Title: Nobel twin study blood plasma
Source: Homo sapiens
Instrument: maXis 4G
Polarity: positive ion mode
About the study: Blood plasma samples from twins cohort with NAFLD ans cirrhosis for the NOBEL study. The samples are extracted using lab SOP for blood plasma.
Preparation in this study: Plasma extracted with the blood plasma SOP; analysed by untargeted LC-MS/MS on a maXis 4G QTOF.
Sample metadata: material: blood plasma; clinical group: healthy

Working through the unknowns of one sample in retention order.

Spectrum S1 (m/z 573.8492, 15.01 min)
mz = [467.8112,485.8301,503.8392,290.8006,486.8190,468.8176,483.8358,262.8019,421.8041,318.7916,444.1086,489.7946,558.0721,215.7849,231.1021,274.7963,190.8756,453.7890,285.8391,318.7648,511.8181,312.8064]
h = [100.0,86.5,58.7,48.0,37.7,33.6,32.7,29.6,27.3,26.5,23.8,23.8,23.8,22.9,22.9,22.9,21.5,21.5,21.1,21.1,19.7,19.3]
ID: Reads as inorganic or metal-containing ion.

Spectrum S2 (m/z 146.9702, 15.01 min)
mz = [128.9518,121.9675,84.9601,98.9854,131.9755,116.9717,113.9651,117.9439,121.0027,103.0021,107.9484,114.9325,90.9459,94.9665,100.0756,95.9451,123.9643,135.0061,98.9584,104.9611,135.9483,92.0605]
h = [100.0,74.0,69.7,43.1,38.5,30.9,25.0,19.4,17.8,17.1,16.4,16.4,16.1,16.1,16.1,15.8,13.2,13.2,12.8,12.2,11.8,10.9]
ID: Reads as inorganic or metal-containing ion.

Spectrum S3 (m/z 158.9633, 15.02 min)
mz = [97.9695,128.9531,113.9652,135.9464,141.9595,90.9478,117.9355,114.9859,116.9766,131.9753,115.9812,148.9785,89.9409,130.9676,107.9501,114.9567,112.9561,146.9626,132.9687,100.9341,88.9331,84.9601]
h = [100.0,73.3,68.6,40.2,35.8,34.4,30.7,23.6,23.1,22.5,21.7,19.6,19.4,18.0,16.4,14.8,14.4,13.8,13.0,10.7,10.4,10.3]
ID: Reads as inorganic or metal-containing ion.
